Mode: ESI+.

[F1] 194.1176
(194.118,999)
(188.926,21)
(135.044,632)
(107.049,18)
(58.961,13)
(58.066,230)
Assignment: [M]+ of C11H16NO2; best candidate, uncertain: (4-carboxyphenyl)methyl-trimethylazanium, C[N+](C)(C)Cc1ccc(C(=O)O)cc1. Estimated probability 0.58. Retention time: 209 s.
Assigned peaks: m/z 58.066 C3H8N+ | m/z 135.044 C8H7O2+ (C3H9N lost) | m/z 194.118 C11H16NO2+ precursor
Possible structures for C11H16NO2 [M]+ (probability): (4-carboxyphenyl)methyl-trimethylazanium, C[N+](C)(C)Cc1ccc(C(=O)O)cc1 0.58 | (3-carboxyphenyl)methyl-trimethylazanium, C[N+](C)(C)Cc1cccc(C(=O)O)c1 0.06 | none of these 0.36

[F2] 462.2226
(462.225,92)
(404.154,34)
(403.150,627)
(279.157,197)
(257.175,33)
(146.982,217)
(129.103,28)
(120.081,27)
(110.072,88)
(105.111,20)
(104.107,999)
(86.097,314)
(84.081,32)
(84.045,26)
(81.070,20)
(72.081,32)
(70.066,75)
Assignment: Probably PC 11:0, C19H38NO8P, as [M+Na]+. Estimated probability 0.73. Retention time: 209 s.
Assigned peaks: m/z 70.066 C4H8N+ | m/z 86.097 C5H12N+ | m/z 104.107 C5H14NO+ | m/z 146.982 C2H5NaO4P+ | m/z 279.157 C14H24NaO4+ | m/z 403.150 C16H29NaO8P+ (C3H9N lost) | m/z 462.225 C19H38NNaO8P+ precursor

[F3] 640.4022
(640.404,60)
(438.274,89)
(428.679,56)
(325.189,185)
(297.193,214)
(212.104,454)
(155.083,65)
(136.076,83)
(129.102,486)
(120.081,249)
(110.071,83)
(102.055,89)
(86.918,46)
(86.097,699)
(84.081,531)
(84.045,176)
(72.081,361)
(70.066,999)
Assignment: Ion formula probably C30H54N7O8+. This scan alone may not settle the call. Estimated probability 0.57. Retention time: 210 s.
Assigned peaks: m/z 70.066 C4H8N+ | m/z 72.081 C4H10N+ | m/z 84.045 C4H6NO+ | m/z 84.081 C5H10N+ | m/z 86.097 C5H12N+ | m/z 102.055 C4H8NO2+ | m/z 110.071 C5H8N3+ | m/z 120.081 C8H10N+ | m/z 129.102 C6H13N2O+ | m/z 136.076 C8H10NO+ | m/z 155.083 C7H11N2O2+ | m/z 212.104 C9H14N3O3+ | m/z 640.404 C30H54N7O8+ precursor

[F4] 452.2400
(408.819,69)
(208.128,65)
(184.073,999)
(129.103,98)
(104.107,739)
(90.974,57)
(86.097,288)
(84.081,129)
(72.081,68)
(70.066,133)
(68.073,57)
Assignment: Ion formula probably C20H39NO8P+. Estimated probability 0.64. Retention time: 210 s.
Assigned peaks: m/z 70.066 C4H8N+ | m/z 72.081 C4H10N+ | m/z 84.081 C5H10N+ | m/z 86.097 C5H12N+ | m/z 104.107 C5H14NO+ | m/z 184.073 C5H15NO4P+

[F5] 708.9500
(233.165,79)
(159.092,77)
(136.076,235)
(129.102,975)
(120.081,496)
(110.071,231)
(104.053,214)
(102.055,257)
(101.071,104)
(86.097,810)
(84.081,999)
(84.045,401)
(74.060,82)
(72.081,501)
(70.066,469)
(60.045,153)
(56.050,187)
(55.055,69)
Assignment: Small ions: 159.092 C10H11N2+, 136.076 C8H10NO+, 129.102 C6H13N2O+, 120.081 C8H10N+, 110.071 C5H8N3+, 102.055 C4H8NO2+, 101.071 C4H9N2O+, 86.097 C5H12N+, 84.081 C5H10N+, 84.045 C4H6NO+, 74.060 C3H8NO+, 72.081 C4H10N+, 70.066 C4H8N+, 60.045 C2H6NO+, 56.050 C3H6N+, 55.055 C4H7+. Retention time: 235 s.

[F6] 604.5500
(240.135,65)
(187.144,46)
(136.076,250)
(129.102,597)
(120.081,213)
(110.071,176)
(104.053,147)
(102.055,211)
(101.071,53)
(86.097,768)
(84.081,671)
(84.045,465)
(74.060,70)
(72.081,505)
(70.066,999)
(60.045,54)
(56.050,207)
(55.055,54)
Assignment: Candidate ion formulas, none certain: C35H74NO6+ (score 0.36, explains 72%). Small ions: 136.076 C8H10NO+, 129.102 C6H13N2O+, 120.081 C8H10N+, 110.071 C5H8N3+, 102.055 C4H8NO2+, 101.071 C4H9N2O+, 86.097 C5H12N+, 84.081 C5H10N+, 84.045 C4H6NO+, 74.060 C3H8NO+, 72.081 C4H10N+, 70.066 C4H8N+, 60.045 C2H6NO+, 56.050 C3H6N+, 55.055 C4H7+. Retention time: 238 s.

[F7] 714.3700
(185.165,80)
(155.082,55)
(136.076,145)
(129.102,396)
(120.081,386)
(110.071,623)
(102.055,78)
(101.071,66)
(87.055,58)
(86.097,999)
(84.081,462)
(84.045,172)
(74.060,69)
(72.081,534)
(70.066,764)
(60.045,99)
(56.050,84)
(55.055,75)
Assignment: Small ions: 155.082 C7H11N2O2+, 136.076 C8H10NO+, 129.102 C6H13N2O+, 120.081 C8H10N+, 110.071 C5H8N3+, 102.055 C4H8NO2+, 101.071 C4H9N2O+, 87.055 C3H7N2O+, 86.097 C5H12N+, 84.081 C5H10N+, 84.045 C4H6NO+, 74.060 C3H8NO+, 72.081 C4H10N+, 70.066 C4H8N+, 60.045 C2H6NO+, 56.050 C3H6N+, 55.055 C4H7+. Retention time: 277 s.

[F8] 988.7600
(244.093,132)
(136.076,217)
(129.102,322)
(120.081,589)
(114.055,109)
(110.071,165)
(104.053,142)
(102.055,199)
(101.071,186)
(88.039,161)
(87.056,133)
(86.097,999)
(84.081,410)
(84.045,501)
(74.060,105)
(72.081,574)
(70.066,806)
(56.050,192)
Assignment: Small ions: 136.076 C8H10NO+, 129.102 C6H13N2O+, 120.081 C8H10N+, 114.055 C5H8NO2+, 110.071 C5H8N3+, 102.055 C4H8NO2+, 101.071 C4H9N2O+, 88.039 C3H6NO2+, 87.056 C3H7N2O+, 86.097 C5H12N+, 84.081 C5H10N+, 84.045 C4H6NO+, 74.060 C3H8NO+, 72.081 C4H10N+, 70.066 C4H8N+, 56.050 C3H6N+. Retention time: 293 s.

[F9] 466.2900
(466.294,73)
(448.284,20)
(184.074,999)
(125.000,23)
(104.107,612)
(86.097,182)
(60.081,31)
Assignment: Likely formula C22H44NO7P ([M+H]+, ion C22H45NO7P+). Likely class: Glycerophospholipids. Estimated probability 0.92. Retention time: 313 s.
Assigned peaks: m/z 86.097 C5H12N+ | m/z 104.107 C5H14NO+ | m/z 184.074 C5H15NO4P+ | m/z 466.294 C22H45NO7P+ precursor

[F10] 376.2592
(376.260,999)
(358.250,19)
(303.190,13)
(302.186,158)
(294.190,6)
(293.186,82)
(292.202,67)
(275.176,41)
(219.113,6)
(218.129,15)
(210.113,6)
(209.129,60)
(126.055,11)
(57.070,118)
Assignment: Likely CC(C)(C)C(=O)Nc1cc(NC(=O)C(C)(C)C)cc(NC(=O)C(C)(C)C)c1 (C21H33N3O3, [M+H]+). Likely class: Benzene and substituted derivatives. Estimated probability 0.76. Retention time: 314 s.
Assigned peaks: m/z 57.070 C4H9+ (piece *C(C)(C)C) | m/z 126.055 C6H8NO2+ | m/z 209.129 C11H17N2O2+ | m/z 210.113 C11H16NO3+ | m/z 218.129 C12H16N3O+ | m/z 275.176 C16H23N2O2+ (piece *c1cc(NC(=O)C(C)(C)C)cc(NC(=O)C(C)(C)C)c1) | m/z 292.202 C16H26N3O2+ (piece *Nc1cc(NC(=O)C(C)(C)C)cc(NC(=O)C(C)(C)C)c1) | m/z 293.186 C16H25N2O3+ (C5H9N lost) | m/z 302.186 C17H24N3O2+ (C4H10O lost) | m/z 358.250 C21H32N3O2+ (H2O lost) | m/z 376.260 C21H34N3O3+ precursor
Possible structures for C21H33N3O3 [M+H]+ (probability): CC(C)(C)C(=O)Nc1cc(NC(=O)C(C)(C)C)cc(NC(=O)C(C)(C)C)c1 0.76 | none of these 0.24

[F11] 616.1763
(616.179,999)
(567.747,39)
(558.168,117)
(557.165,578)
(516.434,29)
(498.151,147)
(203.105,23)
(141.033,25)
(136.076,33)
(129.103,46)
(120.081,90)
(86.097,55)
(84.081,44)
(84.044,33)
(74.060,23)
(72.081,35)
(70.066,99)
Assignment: Small ions: 136.076 C8H10NO+, 129.103 C6H13N2O+, 120.081 C8H10N+, 86.097 C5H12N+, 84.081 C5H10N+, 84.044 C4H6NO+, 72.081 C4H10N+, 70.066 C4H8N+. Retention time: 319 s.

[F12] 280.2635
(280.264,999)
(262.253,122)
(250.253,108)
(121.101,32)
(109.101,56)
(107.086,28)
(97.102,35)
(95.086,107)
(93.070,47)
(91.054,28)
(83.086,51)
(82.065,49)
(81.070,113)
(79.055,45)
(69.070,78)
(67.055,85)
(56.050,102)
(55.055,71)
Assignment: A weak lead: SPB 18:2;O2, C18H35NO2, [M+H-H2O]+. Estimated probability 0.67. Retention time: 322 s.
Assigned peaks: m/z 55.055 C4H7+ | m/z 56.050 C3H6N+ | m/z 67.055 C5H7+ | m/z 69.070 C5H9+ | m/z 79.055 C6H7+ | m/z 81.070 C6H9+ | m/z 82.065 C5H8N+ | m/z 83.086 C6H11+ | m/z 91.054 C7H7+ | m/z 93.070 C7H9+ | m/z 95.086 C7H11+ | m/z 97.102 C7H13+ | m/z 107.086 C8H11+ | m/z 109.101 C8H13+ | m/z 121.101 C9H13+ | m/z 250.253 C17H32N+ (CH2O lost) | m/z 262.253 C18H32N+ (H2O lost) | m/z 280.264 C18H34NO+ precursor

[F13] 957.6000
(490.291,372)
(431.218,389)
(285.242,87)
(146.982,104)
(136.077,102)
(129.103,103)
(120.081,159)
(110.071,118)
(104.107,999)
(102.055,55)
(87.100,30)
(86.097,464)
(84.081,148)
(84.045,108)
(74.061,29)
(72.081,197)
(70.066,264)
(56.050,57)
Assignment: Small ions: 136.077 C8H10NO+, 129.103 C6H13N2O+, 120.081 C8H10N+, 110.071 C5H8N3+, 104.107 C5H14NO+, 102.055 C4H8NO2+, 86.097 C5H12N+, 84.081 C5H10N+, 84.045 C4H6NO+, 72.081 C4H10N+, 70.066 C4H8N+, 56.050 C3H6N+. Retention time: 334 s.

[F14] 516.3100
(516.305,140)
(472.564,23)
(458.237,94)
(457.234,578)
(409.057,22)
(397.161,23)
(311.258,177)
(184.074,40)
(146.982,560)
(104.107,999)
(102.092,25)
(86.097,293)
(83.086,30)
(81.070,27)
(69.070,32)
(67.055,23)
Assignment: Ion formula probably C26H47NO7P+. This scan alone may not settle the call. Estimated probability 0.66. Retention time: 336 s.
Assigned peaks: m/z 86.097 C5H12N+ | m/z 104.107 C5H14NO+ | m/z 311.258 C19H35O3+ | m/z 457.234 C23H38O7P+ (C3H9N lost) | m/z 516.305 C26H47NO7P+ precursor

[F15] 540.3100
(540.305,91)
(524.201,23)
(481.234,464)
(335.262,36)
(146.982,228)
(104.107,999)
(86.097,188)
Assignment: Small ions: 104.107 C5H14NO+, 86.097 C5H12N+. Retention time: 340 s.

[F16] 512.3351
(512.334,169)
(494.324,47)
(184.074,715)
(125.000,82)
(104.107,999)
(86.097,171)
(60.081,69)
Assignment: A weak lead: LPC 16:0;O, C24H50NO8P, [M+H]+. Estimated probability 0.99. Retention time: 341 s.
Assigned peaks: m/z 60.081 C3H10N+ | m/z 86.097 C5H12N+ | m/z 104.107 C5H14NO+ | m/z 125.000 C2H6O4P+ | m/z 184.074 C5H15NO4P+ | m/z 494.324 C24H49NO7P+ (H2O lost) | m/z 512.334 C24H51NO8P+ precursor

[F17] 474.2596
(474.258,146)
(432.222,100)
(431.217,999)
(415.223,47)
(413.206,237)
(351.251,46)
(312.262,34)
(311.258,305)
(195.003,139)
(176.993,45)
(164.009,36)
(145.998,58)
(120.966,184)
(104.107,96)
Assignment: A weak lead: LPE 16:1, C21H42NO7P, [M+Na]+. Estimated probability 0.52. Retention time: 343 s.
Assigned peaks: m/z 104.107 C5H14NO+ | m/z 145.998 C2H6NNaO3P+ | m/z 176.993 C3H7NaO5P+ | m/z 195.003 C3H9NaO6P+ | m/z 311.258 C19H35O3+ | m/z 351.251 C19H36NaO4+ | m/z 413.206 C19H35NaO6P+ (C2H7NO lost) | m/z 431.217 C19H37NaO7P+ (C2H5N lost) | m/z 474.258 C21H42NNaO7P+ precursor

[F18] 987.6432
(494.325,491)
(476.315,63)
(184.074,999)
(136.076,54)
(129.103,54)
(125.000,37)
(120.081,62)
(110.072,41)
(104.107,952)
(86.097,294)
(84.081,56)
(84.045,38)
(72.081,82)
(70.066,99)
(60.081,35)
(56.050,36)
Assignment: Ion formula probably C48H97N2O14P2+. Likely class: Glycerophospholipids. Estimated probability 0.88. Retention time: 347 s.
Assigned peaks: m/z 70.066 C4H8N+ | m/z 72.081 C4H10N+ | m/z 84.081 C5H10N+ | m/z 86.097 C5H12N+ | m/z 104.107 C5H14NO+ | m/z 120.081 C8H10N+ | m/z 129.103 C6H13N2O+ | m/z 136.076 C8H10NO+ | m/z 184.074 C5H15NO4P+ | m/z 494.325 C24H49NO7P+

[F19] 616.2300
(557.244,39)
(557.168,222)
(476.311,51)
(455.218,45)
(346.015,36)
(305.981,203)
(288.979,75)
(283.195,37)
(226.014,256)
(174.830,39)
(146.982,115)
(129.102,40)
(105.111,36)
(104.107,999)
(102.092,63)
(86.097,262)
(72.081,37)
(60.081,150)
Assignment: Small ions: 104.107 C5H14NO+, 102.092 C5H12NO+, 86.097 C5H12N+, 60.081 C3H10N+. Retention time: 348 s.

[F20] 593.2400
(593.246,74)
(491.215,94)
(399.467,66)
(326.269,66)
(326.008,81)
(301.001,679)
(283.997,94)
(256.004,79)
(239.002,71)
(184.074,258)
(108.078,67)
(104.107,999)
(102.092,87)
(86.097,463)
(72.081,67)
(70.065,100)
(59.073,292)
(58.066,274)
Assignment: Small ions: 104.107 C5H14NO+, 102.092 C5H12NO+, 86.097 C5H12N+, 72.081 C4H10N+, 70.065 C4H8N+, 58.066 C3H8N+. Retention time: 348 s.

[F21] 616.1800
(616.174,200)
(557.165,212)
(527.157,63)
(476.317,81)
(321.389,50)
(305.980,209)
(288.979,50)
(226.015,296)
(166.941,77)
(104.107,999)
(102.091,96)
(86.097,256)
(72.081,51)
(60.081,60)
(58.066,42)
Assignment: Candidate ion formulas, none certain: C26H35NO14P+ (score 0.16, explains 85%). Small ions: 104.107 C5H14NO+, 102.091 C5H12NO+, 86.097 C5H12N+, 72.081 C4H10N+, 60.081 C3H10N+. Retention time: 350 s.

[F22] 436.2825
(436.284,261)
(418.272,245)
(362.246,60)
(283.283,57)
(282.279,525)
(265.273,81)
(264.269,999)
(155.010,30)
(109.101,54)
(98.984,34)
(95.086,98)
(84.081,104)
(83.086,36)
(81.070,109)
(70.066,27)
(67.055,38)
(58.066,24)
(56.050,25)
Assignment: A weak lead: LPE O-16:2, C21H42NO6P, [M+H]+. Estimated probability 0.70. Retention time: 351 s.
Assigned peaks: m/z 81.070 C6H9+ | m/z 84.081 C5H10N+ | m/z 95.086 C7H11+ | m/z 109.101 C8H13+ | m/z 264.269 C18H34N+ | m/z 282.279 C18H36NO+ | m/z 362.246 C18H37NO4P+ (C3H6O2 lost) | m/z 418.272 C21H41NO5P+ (H2O lost) | m/z 436.284 C21H43NO6P+ precursor

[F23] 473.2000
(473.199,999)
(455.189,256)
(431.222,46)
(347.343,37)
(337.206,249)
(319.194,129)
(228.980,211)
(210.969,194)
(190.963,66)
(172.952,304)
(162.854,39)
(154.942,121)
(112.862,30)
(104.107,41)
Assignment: Precursor loses H2O to 455.189. Small ions: 104.107 C5H14NO+. Retention time: 355 s.

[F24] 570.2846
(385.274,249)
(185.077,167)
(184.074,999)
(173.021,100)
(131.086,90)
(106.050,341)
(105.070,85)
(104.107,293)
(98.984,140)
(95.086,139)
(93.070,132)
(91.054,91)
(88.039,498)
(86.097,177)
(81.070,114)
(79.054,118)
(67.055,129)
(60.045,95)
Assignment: A weak lead: LPS 22:6, C28H44NO9P, [M+H]+. Estimated probability 0.63. Retention time: 356 s.
Assigned peaks: m/z 60.045 C2H6NO+ | m/z 67.055 C5H7+ | m/z 79.054 C6H7+ | m/z 81.070 C6H9+ | m/z 86.097 C5H12N+ | m/z 88.039 C3H6NO2+ | m/z 91.054 C7H7+ | m/z 93.070 C7H9+ | m/z 95.086 C7H11+ | m/z 98.984 H4O4P+ | m/z 104.107 C5H14NO+ | m/z 105.070 C8H9+ | m/z 106.050 C3H8NO3+ | m/z 131.086 C10H11+ | m/z 173.021 C3H10O6P+ | m/z 184.074 C5H15NO4P+ | m/z 385.274 C25H37O3+

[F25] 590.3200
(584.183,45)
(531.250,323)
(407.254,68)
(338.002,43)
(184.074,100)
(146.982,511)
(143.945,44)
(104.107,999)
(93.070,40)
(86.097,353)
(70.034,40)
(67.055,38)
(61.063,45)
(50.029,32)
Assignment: A weak lead: LPC 22:6, C30H50NO7P, [M+Na]+. Estimated probability 0.67. Retention time: 357 s.
Assigned peaks: m/z 86.097 C5H12N+ | m/z 93.070 C7H9+ | m/z 104.107 C5H14NO+ | m/z 146.982 C2H5NaO4P+ | m/z 531.250 C27H41NaO7P+ (C3H9N lost)

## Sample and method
Species: Mus musculus
Mass spectrometer: Q Exactive
Extract: methanol-water (1:1)
Material: colon
Method: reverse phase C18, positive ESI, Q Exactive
Dataset: ABX 3D Mouse Plates 1-16
MassIVE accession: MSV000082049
